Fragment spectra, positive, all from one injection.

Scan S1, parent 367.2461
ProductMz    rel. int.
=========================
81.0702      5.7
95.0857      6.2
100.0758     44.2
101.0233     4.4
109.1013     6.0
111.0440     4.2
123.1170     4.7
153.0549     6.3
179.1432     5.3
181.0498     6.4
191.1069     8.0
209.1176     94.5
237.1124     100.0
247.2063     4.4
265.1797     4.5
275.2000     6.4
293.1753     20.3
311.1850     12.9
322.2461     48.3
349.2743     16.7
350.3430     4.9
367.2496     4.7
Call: Ion formula C19H36NaO5+; adduct and structure open. Another ion of the same compound would help confirm this. Some main peaks are unassigned, so the spectrum may be mixed. Observed at 328 s.

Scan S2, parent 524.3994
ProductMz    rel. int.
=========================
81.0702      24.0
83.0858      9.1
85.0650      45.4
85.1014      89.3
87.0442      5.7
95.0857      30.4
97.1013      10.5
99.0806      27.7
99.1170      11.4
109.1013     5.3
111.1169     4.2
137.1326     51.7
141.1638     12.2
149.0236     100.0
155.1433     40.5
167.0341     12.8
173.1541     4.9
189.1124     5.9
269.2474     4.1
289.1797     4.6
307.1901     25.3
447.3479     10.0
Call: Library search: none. No confident formula. Fragments with one fitting formula: 141.1638 C10H21+, 137.1326 C10H17+, 109.1013 C8H13+, 99.1170 C7H15+, 97.1013 C7H13+, 95.0857 C7H11+, 87.0442 C4H7O2+, 85.1014 C6H13+, 85.0650 C5H9O+, 83.0858 C6H11+, 81.0702 C6H9+. Observed at 339 s.

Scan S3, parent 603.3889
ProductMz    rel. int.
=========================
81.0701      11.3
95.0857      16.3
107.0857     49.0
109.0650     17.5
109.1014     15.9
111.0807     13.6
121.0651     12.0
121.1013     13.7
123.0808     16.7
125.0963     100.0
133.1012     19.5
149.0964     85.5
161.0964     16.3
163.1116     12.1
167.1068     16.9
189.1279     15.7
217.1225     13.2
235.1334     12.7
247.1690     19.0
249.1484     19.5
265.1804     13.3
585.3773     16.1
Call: Tentative composition C35H55O8+. (p = 0.78). Observed at 344 s.
Peak assignments: 81.0701: C6H9+; 95.0857: C7H11+; 107.0857: C8H11+; 109.0650: C7H9O+; 109.1014: C8H13+; 111.0807: C7H11O+; 121.0651: C8H9O+; 121.1013: C9H13+; 123.0808: C8H11O+; 125.0963: C8H13O+; 133.1012: C10H13+; 149.0964: C10H13O+; 161.0964: C11H13O+; 163.1116: C11H15O+; 167.1068: C10H15O2+; 189.1279: C13H17O+; 217.1225: C14H17O2+; 235.1334: C14H19O3+; 247.1690: C16H23O2+; 249.1484: C15H21O3+; 265.1804: C16H25O3+; 585.3773: C35H53O7+ (H2O lost)

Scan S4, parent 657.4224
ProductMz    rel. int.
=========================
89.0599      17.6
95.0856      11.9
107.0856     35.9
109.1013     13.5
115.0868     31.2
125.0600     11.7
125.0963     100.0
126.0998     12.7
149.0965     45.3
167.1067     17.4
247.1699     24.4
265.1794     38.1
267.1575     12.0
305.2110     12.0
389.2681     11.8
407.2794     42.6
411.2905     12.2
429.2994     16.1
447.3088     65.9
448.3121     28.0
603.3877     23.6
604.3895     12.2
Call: [M+H]+ of C35H60O11; a weak lead is Monensin B, COC(C(C)C(=O)O)C(C)C1OC2(CCC(C)(C3CCC(C)(C4OC(C5OC(O)(CO)C(C)CC5C)CC4C)O3)O2)CC(O)C1C or something close to it. Likely class: Fatty Acyls. (p = 0.50). Observed at 344 s.
Structure candidates for C35H60O11 [M+H]+, most likely first: Monensin B, COC(C(C)C(=O)O)C(C)C1OC2(CCC(C)(C3CCC(C)(C4OC(C5OC(O)(CO)C(C)CC5C)CC4C)O3)O2)CC(O)C1C 0.28; CCC1(C2OC(C3OC(O)(CO)C(C)CC3C)CC2C)CCC(C2(C)CCC3(CC(O)C(C)C(C(C)C(O)C(C)C(=O)O)O3)O2)O1 0.03; none of these 0.69
Peak assignments: 89.0599: C4H9O2+; 95.0856: C7H11+; 107.0856: C8H11+; 109.1013: C8H13+; 125.0600: C7H9O2+; 125.0963: C8H13O+; 149.0965: C10H13O+; 167.1067: C10H15O2+; 247.1699: C16H23O2+; 265.1794: C16H25O3+; 305.2110: C19H29O3+; 389.2681: C24H37O4+; 407.2794: C24H39O5+; 447.3088: C27H43O5+; 603.3877: C35H55O8+ (3 H2O lost)

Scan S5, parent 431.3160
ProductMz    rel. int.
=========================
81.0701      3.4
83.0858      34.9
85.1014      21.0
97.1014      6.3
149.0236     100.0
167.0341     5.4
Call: Tentative composition C27H43O4+. The call may need more than this one scan. (p = 0.74). Observed at 346 s.
Structure candidates, most likely first: CC(CCCC(C)(O)C(=O)O)C1CCC2C3C(O)CC4CC(O)CCC4(C)C3CC(O)C12C as [M+H-2H2O]+ 0.08; CC(=CCCC(C)C1CCC2C3C(O)CC4CC(O)CCC4(C)C3CC(O)C12C)C(=O)O as [M+H-H2O]+ 0.03; none of these 0.89
Peak assignments: 83.0858: C6H11+; 85.1014: C6H13+; 97.1014: C7H13+; 149.0236: C8H5O3+; 167.0341: C8H7O4+

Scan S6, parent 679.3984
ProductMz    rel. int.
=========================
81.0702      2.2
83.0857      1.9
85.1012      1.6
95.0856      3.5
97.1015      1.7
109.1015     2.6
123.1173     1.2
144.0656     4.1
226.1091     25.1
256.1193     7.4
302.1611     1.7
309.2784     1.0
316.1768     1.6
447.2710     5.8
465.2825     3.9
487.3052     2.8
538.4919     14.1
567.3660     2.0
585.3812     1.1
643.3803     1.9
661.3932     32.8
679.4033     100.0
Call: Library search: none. No confident formula. Fragments with one fitting formula: 144.0656 C6H10NO3+, 109.1015 C8H13+, 97.1015 C7H13+, 95.0856 C7H11+, 83.0857 C6H11+, 81.0702 C6H9+. Observed at 347 s.

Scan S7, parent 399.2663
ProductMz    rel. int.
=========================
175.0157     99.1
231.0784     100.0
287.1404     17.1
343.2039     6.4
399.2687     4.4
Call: Ion C22H40O4P+, likely [M+H]+ of C22H39O4P; structure open. (p = 0.78). Observed at 347 s.
Structure candidates for C22H39O4P [M+H]+, most likely first: dibutyl [4-(2,4,4-trimethylpentan-2-yl)phenyl] phosphate, CCCCOP(=O)(OCCCC)Oc1ccc(C(C)(C)CC(C)(C)C)cc1 0.12; bis(2-ethylhexyl) phenyl phosphate, CCCCC(CC)COP(=O)(OCC(CC)CCCC)Oc1ccccc1 0.05; [2,4-di(butan-2-yl)phenyl] octyl hydrogen phosphate, CCCCCCCCOP(=O)(O)Oc1ccc(C(C)CC)cc1C(C)CC 0.04; CC(C)COP(=O)(OCC(C)C)Oc1ccc(C(C)(C)CC(C)(C)C)cc1 0.03; none of these 0.76
Peak assignments: 175.0157: C6H8O4P+; 231.0784: C10H16O4P+; 287.1404: C14H24O4P+; 343.2039: C18H32O4P+ (C4H8 lost); 399.2687: precursor

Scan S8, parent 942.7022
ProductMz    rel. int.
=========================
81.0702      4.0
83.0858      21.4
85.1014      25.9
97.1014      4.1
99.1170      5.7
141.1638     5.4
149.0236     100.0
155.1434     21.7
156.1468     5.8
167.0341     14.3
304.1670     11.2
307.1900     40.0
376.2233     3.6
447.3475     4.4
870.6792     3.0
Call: Ion C56H96NO10+, likely [2M+NH4]+ of C28H46O5; structure open. Another ion of the same compound would help confirm this. (p = 0.74). Observed at 352 s.
Peak assignments: 81.0702: C6H9+; 83.0858: C6H11+; 85.1014: C6H13+; 97.1014: C7H13+; 99.1170: C7H15+; 141.1638: C10H21+; 149.0236: C8H5O3+; 155.1434: C10H19O+; 167.0341: C8H7O4+; 304.1670: C18H24O4+•; 307.1900: C18H27O4+; 447.3475: C28H47O4+

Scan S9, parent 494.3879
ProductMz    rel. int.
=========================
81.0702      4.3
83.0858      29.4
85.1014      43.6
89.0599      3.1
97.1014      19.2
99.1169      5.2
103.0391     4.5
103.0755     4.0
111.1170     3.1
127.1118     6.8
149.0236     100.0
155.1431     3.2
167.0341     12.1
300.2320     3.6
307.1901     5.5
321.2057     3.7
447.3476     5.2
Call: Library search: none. Ranked ion formulas (unconfirmed): C26H56NO5S+, score 0.19. Fragments with one fitting formula: 99.1169 C7H15+, 97.1014 C7H13+, 85.1014 C6H13+, 83.0858 C6H11+. Observed at 353 s.

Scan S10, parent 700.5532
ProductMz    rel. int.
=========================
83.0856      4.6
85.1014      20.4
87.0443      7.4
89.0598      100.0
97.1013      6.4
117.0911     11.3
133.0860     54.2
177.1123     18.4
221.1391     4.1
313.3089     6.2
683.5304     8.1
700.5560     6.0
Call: [M+NH4]+ of C36H74O11; a weak lead is CCCCCCCCCCCCCCCCOCCOCCOCCOCCOCCOCCOCCOCCOCCOCCO or something close to it. Likely class: Organooxygen compounds. (p = 0.51). Observed at 356 s.
Structure candidates for C36H74O11 [M+NH4]+, most likely first: CCCCCCCCCCCCCCCCOCCOCCOCCOCCOCCOCCOCCOCCOCCOCCO 0.51; none of these 0.49
Peak assignments: 83.0856: C6H11+; 85.1014: C6H13+; 87.0443: C4H7O2+; 89.0598: C4H9O2+; 97.1013: C7H13+; 117.0911: C6H13O2+; 133.0860: C6H13O3+; 177.1123: C8H17O4+; 221.1391: C10H21O5+; 313.3089: C20H41O2+; 683.5304: C36H75O11+ (NH3 lost); 700.5560: precursor

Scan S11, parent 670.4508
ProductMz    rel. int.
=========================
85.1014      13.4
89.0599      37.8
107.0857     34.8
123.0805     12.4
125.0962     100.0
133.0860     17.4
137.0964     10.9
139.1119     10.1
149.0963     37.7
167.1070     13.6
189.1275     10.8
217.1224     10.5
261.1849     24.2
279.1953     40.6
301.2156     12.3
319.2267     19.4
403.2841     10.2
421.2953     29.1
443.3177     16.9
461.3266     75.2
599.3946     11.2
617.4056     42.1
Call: Ion C36H64NO10+, likely [M+NH4]+ of C36H60O10; structure open. (p = 0.87). Observed at 358 s.
Peak assignments: 85.1014: C6H13+; 107.0857: C8H11+; 123.0805: C8H11O+; 125.0962: C8H13O+; 137.0964: C9H13O+; 139.1119: C9H15O+; 149.0963: C10H13O+; 167.1070: C10H15O2+; 189.1275: C13H17O+; 217.1224: C14H17O2+; 261.1849: C17H25O2+; 279.1953: C17H27O3+; 301.2156: C20H29O2+; 319.2267: C20H31O3+; 403.2841: C25H39O4+; 421.2953: C25H41O5+; 461.3266: C28H45O5+; 599.3946: C36H55O7+ (H9NO3 lost); 617.4056: C36H57O8+ (2 H2O + NH3 lost)

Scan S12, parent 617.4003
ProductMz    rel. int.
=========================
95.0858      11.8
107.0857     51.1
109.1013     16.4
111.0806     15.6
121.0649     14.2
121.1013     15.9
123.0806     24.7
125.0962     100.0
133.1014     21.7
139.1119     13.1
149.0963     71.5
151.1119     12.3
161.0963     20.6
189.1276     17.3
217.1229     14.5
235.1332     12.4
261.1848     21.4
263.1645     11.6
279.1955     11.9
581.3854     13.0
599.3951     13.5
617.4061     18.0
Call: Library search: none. Ranked ion formulas (unconfirmed): C43H53O3+, score 0.38; C31H57N2O10+, score 0.15; C34H58NaO8+, score 0.10. Fragments with one fitting formula: 133.1014 C10H13+, 121.1013 C9H13+, 109.1013 C8H13+, 107.0857 C8H11+, 95.0858 C7H11+. Observed at 358 s.

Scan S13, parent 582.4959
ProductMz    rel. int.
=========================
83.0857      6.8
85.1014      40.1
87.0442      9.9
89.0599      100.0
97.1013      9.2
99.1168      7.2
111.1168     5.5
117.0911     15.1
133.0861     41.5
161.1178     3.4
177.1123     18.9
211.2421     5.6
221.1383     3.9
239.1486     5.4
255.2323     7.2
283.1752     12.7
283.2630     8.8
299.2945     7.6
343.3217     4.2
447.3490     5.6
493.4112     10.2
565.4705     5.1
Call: Ion C31H68NO8+, likely [M+NH4]+ of C31H64O8; structure open. (p = 0.75). Observed at 359 s.
Structure candidates for C31H64O8 [M+NH4]+, most likely first: CCCCCCCCCCCCCCCCCOCCOCCOCCOCCOCCOCCOCCO 0.46; none of these 0.54
Peak assignments: 83.0857: C6H11+; 85.1014: C6H13+; 87.0442: C4H7O2+; 97.1013: C7H13+; 99.1168: C7H15+; 111.1168: C8H15+; 117.0911: C6H13O2+; 211.2421: C15H31+; 239.1486: C10H23O6+; 255.2323: C16H31O2+; 283.1752: C12H27O7+; 283.2630: C18H35O2+; 299.2945: C19H39O2+; 493.4112: C27H57O7+ (C4H11NO lost); 565.4705: C31H65O8+ (NH3 lost)

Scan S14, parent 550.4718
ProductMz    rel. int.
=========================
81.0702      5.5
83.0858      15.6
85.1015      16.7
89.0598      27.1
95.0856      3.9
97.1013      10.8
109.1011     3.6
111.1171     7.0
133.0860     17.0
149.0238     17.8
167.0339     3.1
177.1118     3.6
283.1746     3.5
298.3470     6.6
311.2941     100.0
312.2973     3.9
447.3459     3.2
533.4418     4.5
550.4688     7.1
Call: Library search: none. No confident formula. Fragments with one fitting formula: 111.1171 C8H15+, 97.1013 C7H13+, 89.0598 C4H9O2+, 85.1015 C6H13+, 83.0858 C6H11+, 81.0702 C6H9+. Often a marker: 89.0598 (polyethylene glycol unit); isomers are possible. Observed at 361 s.

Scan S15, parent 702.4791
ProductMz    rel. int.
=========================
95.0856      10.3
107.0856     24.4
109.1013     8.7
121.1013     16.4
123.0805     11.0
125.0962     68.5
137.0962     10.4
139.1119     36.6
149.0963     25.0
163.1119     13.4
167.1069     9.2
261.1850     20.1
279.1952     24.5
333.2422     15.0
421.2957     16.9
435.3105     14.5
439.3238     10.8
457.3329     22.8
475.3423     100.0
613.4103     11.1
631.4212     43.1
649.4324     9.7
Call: Ion formula C37H68NO11+; adduct and structure open. Likely class: Fatty Acyls. (p = 0.99). Observed at 361 s.
Peak assignments: 95.0856: C7H11+; 107.0856: C8H11+; 109.1013: C8H13+; 121.1013: C9H13+; 123.0805: C8H11O+; 125.0962: C8H13O+; 137.0962: C9H13O+; 139.1119: C9H15O+; 149.0963: C10H13O+; 163.1119: C11H15O+; 167.1069: C10H15O2+; 261.1850: C17H25O2+; 279.1952: C17H27O3+; 333.2422: C21H33O3+; 421.2957: C25H41O5+; 435.3105: C26H43O5+; 613.4103: C37H57O7+ (H11NO4 lost); 631.4212: C37H59O8+ (H9NO3 lost); 649.4324: C37H61O9+ (2 H2O + NH3 lost)

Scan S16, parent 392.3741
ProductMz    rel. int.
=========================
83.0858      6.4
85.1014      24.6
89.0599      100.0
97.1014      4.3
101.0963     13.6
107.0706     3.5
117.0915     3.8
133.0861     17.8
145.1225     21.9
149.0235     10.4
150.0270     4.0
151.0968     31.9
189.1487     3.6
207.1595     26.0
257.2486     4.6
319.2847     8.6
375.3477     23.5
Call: [M+NH4]+ of C22H46O4; a weak lead is 2-[2-(2-hexadecoxyethoxy)ethoxy]ethanol, CCCCCCCCCCCCCCCCOCCOCCOCCO or something close to it. Likely class: Organooxygen compounds. (p = 0.68). Observed at 362 s.
Structure candidates for C22H46O4 [M+NH4]+, most likely first: 2-[2-(2-hexadecoxyethoxy)ethoxy]ethanol, CCCCCCCCCCCCCCCCOCCOCCOCCO 0.68; none of these 0.32
Peak assignments: 83.0858: C6H11+; 85.1014: C6H13+; 97.1014: C7H13+; 101.0963: C6H13O+; 145.1225: C8H17O2+; 151.0968: C6H15O4+; 207.1595: C10H23O4+; 319.2847: C18H39O4+ (C4H11N lost); 375.3477: C22H47O4+ (NH3 lost)

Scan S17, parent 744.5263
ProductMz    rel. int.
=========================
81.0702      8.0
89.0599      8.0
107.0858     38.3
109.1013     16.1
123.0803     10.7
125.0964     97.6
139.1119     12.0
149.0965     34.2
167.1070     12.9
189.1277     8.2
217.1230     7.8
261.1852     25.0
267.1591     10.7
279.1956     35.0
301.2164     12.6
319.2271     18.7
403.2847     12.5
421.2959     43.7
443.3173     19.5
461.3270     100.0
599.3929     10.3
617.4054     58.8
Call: Ion C40H74NO11+, likely [M+NH4]+ of C40H70O11; structure open. (p = 0.97). Observed at 363 s.
Peak assignments: 81.0702: C6H9+; 107.0858: C8H11+; 109.1013: C8H13+; 123.0803: C8H11O+; 125.0964: C8H13O+; 139.1119: C9H15O+; 149.0965: C10H13O+; 167.1070: C10H15O2+; 189.1277: C13H17O+; 217.1230: C14H17O2+; 261.1852: C17H25O2+; 267.1591: C15H23O4+; 279.1956: C17H27O3+; 301.2164: C20H29O2+; 319.2271: C20H31O3+; 403.2847: C25H39O4+; 421.2959: C25H41O5+

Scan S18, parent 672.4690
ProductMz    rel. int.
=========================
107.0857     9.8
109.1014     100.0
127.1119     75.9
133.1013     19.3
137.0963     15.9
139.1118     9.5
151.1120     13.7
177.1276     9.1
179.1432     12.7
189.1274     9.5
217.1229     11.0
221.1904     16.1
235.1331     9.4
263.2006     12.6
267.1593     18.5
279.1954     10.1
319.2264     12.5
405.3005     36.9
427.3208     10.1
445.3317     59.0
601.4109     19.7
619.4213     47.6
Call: [M+NH4]+ of C36H62O10; a weak lead is 26-Deoxymonensin A, CCC1(C2OC(C3OC(C)(O)C(C)CC3C)CC2C)CCC(C2(C)CCC3(CC(O)C(C)C(C(C)C(OC)C(C)C(=O)O)O3)O2)O1 or something close to it. (p = 0.51). Observed at 363 s.
Structure candidates for C36H62O10 [M+NH4]+, most likely first: 26-Deoxymonensin A, CCC1(C2OC(C3OC(C)(O)C(C)CC3C)CC2C)CCC(C2(C)CCC3(CC(O)C(C)C(C(C)C(OC)C(C)C(=O)O)O3)O2)O1 0.10; CCC1(C2OCC(C3OC(O)(CO)C(C)CC3C)C2C)CCC(C2(C)CCC3(CC(O)C(C)C(C(C)C(CO)C(C)C=O)O3)O2)O1 0.04; none of these 0.86
Peak assignments: 107.0857: C8H11+; 109.1014: C8H13+; 127.1119: C8H15O+; 133.1013: C10H13+; 137.0963: C9H13O+; 139.1118: C9H15O+; 151.1120: C10H15O+; 177.1276: C12H17O+; 179.1432: C12H19O+; 189.1274: C13H17O+; 217.1229: C14H17O2+; 221.1904: C15H25O+; 235.1331: C14H19O3+; 263.2006: C17H27O2+; 267.1593: C15H23O4+; 279.1954: C17H27O3+; 319.2264: C20H31O3+; 405.3005: C25H41O4+; 601.4109: C36H57O7+ (H9NO3 lost); 619.4213: C36H59O8+ (2 H2O + NH3 lost)

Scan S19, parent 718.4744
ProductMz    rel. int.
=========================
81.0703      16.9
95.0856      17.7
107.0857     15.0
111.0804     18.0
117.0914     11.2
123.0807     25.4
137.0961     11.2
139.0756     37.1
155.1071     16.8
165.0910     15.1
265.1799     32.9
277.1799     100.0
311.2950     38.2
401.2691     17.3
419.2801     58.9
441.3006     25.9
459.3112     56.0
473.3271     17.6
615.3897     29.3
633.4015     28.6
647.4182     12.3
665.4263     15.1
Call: Tentative composition C37H68NO12+. (p = 0.63). Observed at 363 s.
Peak assignments: 81.0703: C6H9+; 95.0856: C7H11+; 107.0857: C8H11+; 111.0804: C7H11O+; 117.0914: C6H13O2+; 123.0807: C8H11O+; 137.0961: C9H13O+; 139.0756: C8H11O2+; 155.1071: C9H15O2+; 165.0910: C10H13O2+; 265.1799: C16H25O3+; 277.1799: C17H25O3+; 311.2950: C20H39O2+; 615.3897: C36H55O8+; 633.4015: C36H57O9+ (CH11NO3 lost); 647.4182: C37H59O9+ (H9NO3 lost); 665.4263: C37H61O10+ (2 H2O + NH3 lost)

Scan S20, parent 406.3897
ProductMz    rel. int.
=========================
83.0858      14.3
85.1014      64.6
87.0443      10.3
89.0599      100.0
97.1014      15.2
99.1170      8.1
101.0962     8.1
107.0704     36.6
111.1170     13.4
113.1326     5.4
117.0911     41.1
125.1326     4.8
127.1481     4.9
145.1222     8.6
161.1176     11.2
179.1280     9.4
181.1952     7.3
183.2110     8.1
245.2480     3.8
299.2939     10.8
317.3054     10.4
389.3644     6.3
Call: Tentative composition C23H52NO4+. (p = 0.63). Observed at 364 s.
Structure candidates for C23H48O4 [M+NH4]+, most likely first: 2-[2-(2-heptadecoxyethoxy)ethoxy]ethanol, CCCCCCCCCCCCCCCCCOCCOCCOCCO 0.14; none of these 0.86
Peak assignments: 83.0858: C6H11+; 85.1014: C6H13+; 87.0443: C4H7O2+; 97.1014: C7H13+; 99.1170: C7H15+; 101.0962: C6H13O+; 107.0704: C4H11O3+; 111.1170: C8H15+; 113.1326: C8H17+; 117.0911: C6H13O2+; 125.1326: C9H17+; 127.1481: C9H19+; 145.1222: C8H17O2+; 161.1176: C8H17O3+; 179.1280: C8H19O4+; 181.1952: C13H25+; 183.2110: C13H27+; 317.3054: C19H41O3+ (C4H11NO lost); 389.3644: C23H49O4+ (NH3 lost)

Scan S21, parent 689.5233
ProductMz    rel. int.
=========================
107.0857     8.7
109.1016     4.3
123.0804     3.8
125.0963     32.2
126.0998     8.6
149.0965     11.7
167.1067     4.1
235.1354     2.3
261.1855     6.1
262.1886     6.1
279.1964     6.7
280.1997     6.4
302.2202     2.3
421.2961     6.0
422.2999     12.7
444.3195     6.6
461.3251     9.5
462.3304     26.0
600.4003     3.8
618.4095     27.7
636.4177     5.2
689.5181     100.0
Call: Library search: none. No confident formula. Fragments with one fitting formula: 149.0965 C10H13O+, 109.1016 C8H13+, 107.0857 C8H11+. Observed at 375 s.

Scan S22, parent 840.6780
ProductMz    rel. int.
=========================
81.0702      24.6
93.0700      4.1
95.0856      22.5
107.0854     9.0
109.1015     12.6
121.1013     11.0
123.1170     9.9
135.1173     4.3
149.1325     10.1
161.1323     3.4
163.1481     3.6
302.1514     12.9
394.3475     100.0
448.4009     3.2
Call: Tentative composition C45H94NO12+. Another ion of the same compound would help confirm this. (p = 0.72). Observed at 384 s.
Peak assignments: 81.0702: C6H9+; 93.0700: C7H9+; 95.0856: C7H11+; 107.0854: C8H11+; 109.1015: C8H13+; 121.1013: C9H13+; 123.1170: C9H15+; 135.1173: C10H15+; 149.1325: C11H17+; 302.1514: C18H22O4+•; 394.3475: C28H44N+

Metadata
Species: Amycolatopsis
MS platform: Q-Exactive
Preparation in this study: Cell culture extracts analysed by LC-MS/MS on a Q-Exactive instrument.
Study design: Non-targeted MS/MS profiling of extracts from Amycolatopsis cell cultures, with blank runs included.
Run details: material: cell culture extract; method: Q-Exactive LC-MS/MS
Title: Amycolatopsis Extracts
Accession: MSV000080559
